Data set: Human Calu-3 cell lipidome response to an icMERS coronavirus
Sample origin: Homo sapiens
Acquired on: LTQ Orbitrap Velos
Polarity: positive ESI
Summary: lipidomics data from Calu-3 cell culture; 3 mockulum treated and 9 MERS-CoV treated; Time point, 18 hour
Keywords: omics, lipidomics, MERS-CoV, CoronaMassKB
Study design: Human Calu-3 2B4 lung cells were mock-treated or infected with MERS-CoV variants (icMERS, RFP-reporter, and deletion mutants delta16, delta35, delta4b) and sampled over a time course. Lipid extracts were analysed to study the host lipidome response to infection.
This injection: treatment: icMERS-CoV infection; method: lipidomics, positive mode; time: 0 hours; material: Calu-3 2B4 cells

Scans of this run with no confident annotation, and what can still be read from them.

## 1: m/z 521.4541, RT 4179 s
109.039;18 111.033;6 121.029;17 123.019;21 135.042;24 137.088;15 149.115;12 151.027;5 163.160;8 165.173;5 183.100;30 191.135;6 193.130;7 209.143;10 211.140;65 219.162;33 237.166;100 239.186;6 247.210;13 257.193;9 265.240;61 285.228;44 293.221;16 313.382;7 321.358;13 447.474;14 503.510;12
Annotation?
The ion is C33H61O4+. This scan alone may not settle the call.

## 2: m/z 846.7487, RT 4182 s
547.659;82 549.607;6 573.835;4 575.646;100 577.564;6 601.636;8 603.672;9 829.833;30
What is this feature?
Tentative composition C53H100NO6+. This scan alone may not settle the call.

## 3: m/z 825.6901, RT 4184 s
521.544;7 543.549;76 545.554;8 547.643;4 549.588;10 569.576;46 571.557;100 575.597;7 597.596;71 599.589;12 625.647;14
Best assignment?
The ion is C51H94NaO6+. This scan alone may not settle the call.

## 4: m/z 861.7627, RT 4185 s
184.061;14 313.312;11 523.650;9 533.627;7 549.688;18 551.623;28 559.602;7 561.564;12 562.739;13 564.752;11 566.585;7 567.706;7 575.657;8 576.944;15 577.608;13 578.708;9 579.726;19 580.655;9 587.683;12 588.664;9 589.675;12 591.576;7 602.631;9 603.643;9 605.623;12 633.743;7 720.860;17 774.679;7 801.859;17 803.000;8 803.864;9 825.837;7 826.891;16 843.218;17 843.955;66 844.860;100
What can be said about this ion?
Tentative composition C53H101N2O6+. This ion alone may not settle the call.

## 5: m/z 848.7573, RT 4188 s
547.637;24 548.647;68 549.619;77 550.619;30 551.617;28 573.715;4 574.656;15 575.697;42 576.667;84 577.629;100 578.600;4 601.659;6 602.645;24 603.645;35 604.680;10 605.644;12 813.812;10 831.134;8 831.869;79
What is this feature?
The ion is C53H100NO6+. The selected precursor is its M+2 isotope peak.

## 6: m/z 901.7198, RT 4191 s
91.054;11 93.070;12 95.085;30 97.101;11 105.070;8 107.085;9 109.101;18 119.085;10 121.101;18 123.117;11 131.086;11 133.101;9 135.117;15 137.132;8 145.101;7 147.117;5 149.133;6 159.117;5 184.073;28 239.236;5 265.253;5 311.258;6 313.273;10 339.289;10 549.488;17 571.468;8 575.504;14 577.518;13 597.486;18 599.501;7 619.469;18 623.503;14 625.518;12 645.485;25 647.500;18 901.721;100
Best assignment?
Low-mass fragments fit 159.117 C12H15+, 149.133 C11H17+, 147.117 C11H15+, 145.101 C11H13+, 137.132 C10H17+, 135.117 C10H15+, 133.101 C10H13+, 131.086 C10H11+, 123.117 C9H15+, 121.101 C9H13+, 119.085 C9H11+, 109.101 C8H13+, 107.085 C8H11+, 105.070 C8H9+, 97.101 C7H13+, 95.085 C7H11+, 93.070 C7H9+, 91.054 C7H7+.

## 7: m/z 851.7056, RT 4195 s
545.568;5 [C38H73O+] 547.597;7 549.604;6 569.574;86 570.635;4 571.576;71 573.593;5 [C38H78NaO+] 575.573;10 [C37H76NaO2+] 595.579;59 597.597;100 598.560;4 599.596;10 [C38H79O4+] 601.625;4 [C40H82NaO+] 623.597;51 [C40H79O4+] 625.624;8 [C42H82NaO+]
Annotation?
C53H96NaO6+; most likely C53H96O6 as [M+Na]+. No structure assigned. This scan alone may not settle the call. (p = 0.80)

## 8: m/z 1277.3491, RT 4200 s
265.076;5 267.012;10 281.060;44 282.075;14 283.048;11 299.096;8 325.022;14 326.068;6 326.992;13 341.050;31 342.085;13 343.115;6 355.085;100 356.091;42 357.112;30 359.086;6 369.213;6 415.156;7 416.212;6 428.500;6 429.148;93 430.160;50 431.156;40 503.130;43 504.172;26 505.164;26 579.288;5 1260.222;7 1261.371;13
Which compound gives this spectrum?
Likely siloxane background ion. This scan alone may not settle the call. (p = 0.93)

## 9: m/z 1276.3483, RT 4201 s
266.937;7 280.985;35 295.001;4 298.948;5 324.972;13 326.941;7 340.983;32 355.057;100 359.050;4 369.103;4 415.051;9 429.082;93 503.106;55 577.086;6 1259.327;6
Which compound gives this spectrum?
Likely siloxane background ion. This scan alone may not settle the call. (p = 0.93)

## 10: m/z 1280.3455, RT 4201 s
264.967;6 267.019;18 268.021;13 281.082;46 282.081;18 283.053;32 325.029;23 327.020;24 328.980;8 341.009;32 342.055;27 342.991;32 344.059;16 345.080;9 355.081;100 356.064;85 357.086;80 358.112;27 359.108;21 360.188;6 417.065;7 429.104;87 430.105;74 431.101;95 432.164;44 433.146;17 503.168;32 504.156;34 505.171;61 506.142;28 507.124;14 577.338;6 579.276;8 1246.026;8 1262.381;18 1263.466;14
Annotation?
Likely siloxane background ion. This scan alone may not settle the call. (p = 0.93)

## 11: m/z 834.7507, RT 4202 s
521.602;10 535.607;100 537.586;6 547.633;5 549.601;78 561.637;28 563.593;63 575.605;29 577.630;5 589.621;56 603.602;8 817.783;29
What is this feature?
Tentative composition C52H100NO6+.

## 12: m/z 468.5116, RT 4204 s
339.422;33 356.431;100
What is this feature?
The ion is C31H66NO+. This scan alone may not settle the call. Much of the strong signal is not assigned to this ion.

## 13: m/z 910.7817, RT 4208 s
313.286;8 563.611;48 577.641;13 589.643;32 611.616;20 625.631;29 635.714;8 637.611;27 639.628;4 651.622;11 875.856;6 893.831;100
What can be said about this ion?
Tentative composition C58H104NO6+.

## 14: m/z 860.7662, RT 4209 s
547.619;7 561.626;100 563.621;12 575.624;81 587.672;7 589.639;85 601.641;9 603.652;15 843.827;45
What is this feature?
The ion is C54H102NO6+. This scan alone may not settle the call.

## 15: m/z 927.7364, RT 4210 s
351.287;18 [C20H40NaO3+] 577.688;9 579.665;7 580.673;8 581.666;5 599.636;100 600.616;9 623.625;5 645.618;82 646.604;10 649.604;4 671.636;83 [C45H83O3+] 672.622;9 909.994;9
Annotation?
The ion is C59H100NaO6+. Likely class: Glycerolipids. This scan alone may not settle the call. (p = 0.96)
